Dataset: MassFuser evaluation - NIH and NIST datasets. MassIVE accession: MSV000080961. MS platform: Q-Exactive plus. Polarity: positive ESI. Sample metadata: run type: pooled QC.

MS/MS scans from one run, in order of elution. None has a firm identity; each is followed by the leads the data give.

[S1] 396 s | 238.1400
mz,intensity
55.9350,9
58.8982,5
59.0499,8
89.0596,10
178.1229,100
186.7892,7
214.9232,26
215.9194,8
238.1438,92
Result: No annotation.

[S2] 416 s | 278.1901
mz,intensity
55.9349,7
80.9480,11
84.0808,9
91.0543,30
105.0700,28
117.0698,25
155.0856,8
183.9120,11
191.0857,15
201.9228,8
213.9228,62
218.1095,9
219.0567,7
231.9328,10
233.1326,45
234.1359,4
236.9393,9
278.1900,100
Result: Ion formula C20H24N+; adduct and structure open. Class: Dibenzocycloheptenes. Estimated probability 1.00.
Fragment ions: 278.1900 precursor | 233.1326 C18H17+ (loss of C2H7N) | 218.1095 C17H14+• | 191.0857 C15H11+ (loss of C5H13N) | 155.0856 C12H11+ | 117.0698 C9H9+ | 105.0700 C8H9+ | 91.0543 C7H7+ | 84.0808 C5H10N+

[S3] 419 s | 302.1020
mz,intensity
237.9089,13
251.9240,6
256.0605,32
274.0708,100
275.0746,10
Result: Tentative composition C16H16NO5+. Estimated probability 0.82.
Fragment ions: 274.0708 C14H12NO5+ (loss of C2H4) | 256.0605 C14H10NO4+ (loss of C2H6O)
Ranked candidates for C16H15NO5 [M+H]+: CCOC(=O)c1cn2c(cc1=O)-c1cc(O)c(O)cc1CC2, p=0.07 | CCOC(=O)c1cn2c3c(cc(OC)cc3c1=O)C(=O)CC2, p=0.07 | not listed, p=0.86

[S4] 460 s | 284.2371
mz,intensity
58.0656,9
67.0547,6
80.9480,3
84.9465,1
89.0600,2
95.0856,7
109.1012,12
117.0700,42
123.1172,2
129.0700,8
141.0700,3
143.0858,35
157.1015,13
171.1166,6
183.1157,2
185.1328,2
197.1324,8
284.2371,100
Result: Ion C20H30N+, likely [M+H]+ of C20H29N; structure open. Estimated probability 0.90.
Fragment ions: 284.2371 precursor | 197.1324 C15H17+ (loss of C5H13N) | 171.1166 C13H15+ | 157.1015 C12H13+ | 143.0858 C11H11+ | 141.0700 C11H9+ | 129.0700 C10H9+ | 117.0700 C9H9+ | 109.1012 C8H13+ | 95.0856 C7H11+ | 67.0547 C5H7+ | 58.0656 C3H8N+
Ranked candidates for C20H29N [M+H]+: CN(C)CCC=C1c2ccccc2CCC2CCCCC12, p=0.28 | not listed, p=0.72

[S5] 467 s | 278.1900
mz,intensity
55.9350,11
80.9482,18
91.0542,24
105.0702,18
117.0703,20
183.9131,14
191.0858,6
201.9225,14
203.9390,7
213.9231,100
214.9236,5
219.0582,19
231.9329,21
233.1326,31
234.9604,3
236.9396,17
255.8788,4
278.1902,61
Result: Ion formula C20H24N+; adduct and structure open. Much of the strong signal is not assigned to this ion.

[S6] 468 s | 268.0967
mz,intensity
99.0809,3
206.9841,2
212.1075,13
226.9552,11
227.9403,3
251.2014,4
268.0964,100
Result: Tentative composition C16H14NO3+.

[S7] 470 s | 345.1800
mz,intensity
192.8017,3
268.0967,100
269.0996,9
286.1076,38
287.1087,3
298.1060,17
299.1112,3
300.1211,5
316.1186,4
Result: Ranked ion formulas (unconfirmed): C19H25N2O4+ (48% of fragment height). Mass differences fit C3H9N to 286.1076.

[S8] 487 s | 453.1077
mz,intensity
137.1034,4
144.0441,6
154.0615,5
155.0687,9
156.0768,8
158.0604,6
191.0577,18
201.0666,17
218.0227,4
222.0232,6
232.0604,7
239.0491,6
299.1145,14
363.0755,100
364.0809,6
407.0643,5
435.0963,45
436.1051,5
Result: Ranked ion formulas (unconfirmed): C18H21N4O8S+ (100% of fragment height). Mass differences fit H2O to 435.0963.

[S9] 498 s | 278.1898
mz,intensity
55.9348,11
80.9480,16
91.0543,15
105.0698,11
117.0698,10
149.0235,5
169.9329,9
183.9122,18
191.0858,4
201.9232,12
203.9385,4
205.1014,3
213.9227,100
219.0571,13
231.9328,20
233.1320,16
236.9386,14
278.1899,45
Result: Ion formula C20H24N+; adduct and structure open. Much of the strong signal is not assigned to this ion.

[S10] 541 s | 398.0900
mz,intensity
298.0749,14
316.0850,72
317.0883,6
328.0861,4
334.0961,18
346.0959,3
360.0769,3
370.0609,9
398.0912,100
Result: Ranked ion formulas (unconfirmed): C17H20NO8S+ (87% of fragment height). Under C17H20NO8S+: fragment formulas: 370.0609 C15H16NO8S+, 360.0769 C14H18NO8S+, 328.0861 C14H18NO6S+, 316.0850 C13H18NO6S+, 298.0749 C13H16NO5S+.

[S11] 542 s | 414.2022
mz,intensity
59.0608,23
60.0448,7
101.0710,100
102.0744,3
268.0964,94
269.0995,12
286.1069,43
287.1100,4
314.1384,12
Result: Ranked ion formulas (unconfirmed): C22H28N3O5+ (88% of fragment height). The first would be C22H27N3O5 as [M+H]+. Under C22H28N3O5+: peaks explained: 314.1384 C18H20NO4+, 286.1069 C16H16NO4+, 268.0964 C16H14NO3+, 101.0710 C4H9N2O+, 60.0448 C2H6NO+, 59.0608 C2H7N2+.

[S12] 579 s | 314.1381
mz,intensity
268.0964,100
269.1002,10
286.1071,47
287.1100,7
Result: Likely Coumarin 314, CCOC(=O)c1cc2cc3c4c(c2oc1=O)CCCN4CCC3 or a close isomer (C18H19NO4, [M+H]+). Estimated probability 0.83.
Fragment ions: 286.1071 C16H16NO4+ (loss of C2H4) | 268.0964 C16H14NO3+ (loss of C2H6O)
Ranked candidates for C18H19NO4 [M+H]+: Coumarin 314, CCOC(=O)c1cc2cc3c4c(c2oc1=O)CCCN4CCC3, p=0.47 | not listed, p=0.53

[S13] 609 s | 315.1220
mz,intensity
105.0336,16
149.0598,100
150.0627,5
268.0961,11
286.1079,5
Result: Likely Diethylene glycol dibenzoate, O=C(OCCOCCOC(=O)c1ccccc1)c1ccccc1 (C18H18O5, [M+H]+). Estimated probability 0.83.
Fragment ions: 149.0598 C9H9O2+ (*CCOC(=O)c1ccccc1) | 105.0336 C7H5O+ benzoyl
Ranked candidates for C18H18O5 [M+H]+: Diethylene glycol dibenzoate, O=C(OCCOCCOC(=O)c1ccccc1)c1ccccc1, p=0.83 | not listed, p=0.17

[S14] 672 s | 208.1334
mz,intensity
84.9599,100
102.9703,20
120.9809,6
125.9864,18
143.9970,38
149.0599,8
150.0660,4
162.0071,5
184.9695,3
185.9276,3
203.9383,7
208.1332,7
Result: Tentative composition C12H18NO2+. Much of the strong signal is not assigned to this ion.

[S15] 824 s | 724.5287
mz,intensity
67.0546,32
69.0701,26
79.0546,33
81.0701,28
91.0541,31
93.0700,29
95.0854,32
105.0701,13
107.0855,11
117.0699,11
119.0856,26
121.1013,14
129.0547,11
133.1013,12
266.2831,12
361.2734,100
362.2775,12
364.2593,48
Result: Ion formula C41H75NO7P+; adduct and structure open. Class: Glycerophospholipids. A better scan would help confirm this. Estimated probability 0.90.
Fragment ions: 364.2593 C18H39NO4P+ | 361.2734 C23H37O3+ | 266.2831 C18H36N+ | 133.1013 C10H13+ | 129.0547 C6H9O3+ | 121.1013 C9H13+ | 119.0856 C9H11+ | 117.0699 C9H9+ | 107.0855 C8H11+ | 105.0701 C8H9+ | 95.0854 C7H11+ | 93.0700 C7H9+ | 91.0541 C7H7+ | 81.0701 C6H9+ | 79.0546 C6H7+ | 69.0701 C5H9+ | 67.0546 C5H7+

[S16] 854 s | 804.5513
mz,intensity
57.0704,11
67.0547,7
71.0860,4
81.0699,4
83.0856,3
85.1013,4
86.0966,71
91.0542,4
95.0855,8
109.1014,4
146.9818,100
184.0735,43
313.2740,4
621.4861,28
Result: Ion C44H80NNaO8P+, likely [M+Na]+ of C44H80NO8P; structure open. Estimated probability 0.76.
Fragment ions: 146.9818 C2H5NaO4P+ | 95.0855 C7H11+ | 86.0966 C5H12N+ | 67.0547 C5H7+ | 57.0704 C4H9+

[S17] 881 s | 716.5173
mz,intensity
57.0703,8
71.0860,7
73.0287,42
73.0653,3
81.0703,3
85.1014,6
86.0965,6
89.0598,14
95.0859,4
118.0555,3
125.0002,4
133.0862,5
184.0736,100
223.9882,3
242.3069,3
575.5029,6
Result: Unknown.

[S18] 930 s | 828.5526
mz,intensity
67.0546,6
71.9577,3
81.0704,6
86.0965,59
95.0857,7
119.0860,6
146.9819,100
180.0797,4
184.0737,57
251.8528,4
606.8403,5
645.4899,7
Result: Likely the lipid PC 38:6 (C46H80NO8P, [M+Na]+). Estimated probability 0.89.
Fragment ions: 146.9819 C2H5NaO4P+ | 119.0860 C9H11+ | 95.0857 C7H11+ | 86.0965 C5H12N+ | 81.0704 C6H9+ | 67.0546 C5H7+

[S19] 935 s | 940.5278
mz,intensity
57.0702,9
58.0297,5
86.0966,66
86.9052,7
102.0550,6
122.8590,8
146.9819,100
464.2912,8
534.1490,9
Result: No annotation.

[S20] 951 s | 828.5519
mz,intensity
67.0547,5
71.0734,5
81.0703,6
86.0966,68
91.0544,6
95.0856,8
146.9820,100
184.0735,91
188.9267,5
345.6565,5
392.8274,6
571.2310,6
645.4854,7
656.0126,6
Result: Tentative composition C46H80NNaO8P+. Estimated probability 0.89.
Fragment ions: 146.9820 C2H5NaO4P+ | 95.0856 C7H11+ | 91.0544 C7H7+ | 86.0966 C5H12N+ | 81.0703 C6H9+ | 67.0547 C5H7+

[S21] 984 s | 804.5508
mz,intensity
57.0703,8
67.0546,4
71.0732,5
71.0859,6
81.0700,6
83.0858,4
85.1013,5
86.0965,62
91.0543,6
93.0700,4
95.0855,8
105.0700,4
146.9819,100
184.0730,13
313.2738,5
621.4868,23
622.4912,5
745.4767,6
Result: Ion C44H80NNaO8P+, likely [M+Na]+ of C44H80NO8P; structure open. Estimated probability 0.74.
Fragment ions: 745.4767 C41H71NaO8P+ (loss of C3H9N) | 313.2738 C19H37O3+ | 146.9819 C2H5NaO4P+ | 105.0700 C8H9+ | 95.0855 C7H11+ | 93.0700 C7H9+ | 91.0543 C7H7+ | 86.0965 C5H12N+ | 85.1013 C6H13+ | 81.0700 C6H9+ | 71.0859 C5H11+ | 67.0546 C5H7+ | 57.0703 C4H9+

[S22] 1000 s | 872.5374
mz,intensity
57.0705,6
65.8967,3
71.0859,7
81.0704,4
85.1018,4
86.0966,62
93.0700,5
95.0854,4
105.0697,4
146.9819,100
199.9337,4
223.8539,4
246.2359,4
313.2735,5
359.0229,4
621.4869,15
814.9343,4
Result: Not annotated.

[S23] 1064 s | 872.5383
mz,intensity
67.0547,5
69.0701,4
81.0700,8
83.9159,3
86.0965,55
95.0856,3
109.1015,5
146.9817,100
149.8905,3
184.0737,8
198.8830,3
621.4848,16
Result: Not annotated.

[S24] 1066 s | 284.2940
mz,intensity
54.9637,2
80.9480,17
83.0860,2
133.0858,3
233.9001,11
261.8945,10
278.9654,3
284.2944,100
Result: Tentative composition C18H38NO+.

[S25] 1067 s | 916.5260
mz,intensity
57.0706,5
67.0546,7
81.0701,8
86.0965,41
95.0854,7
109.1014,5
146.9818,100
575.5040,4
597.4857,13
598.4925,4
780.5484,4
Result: No confident match or formula.
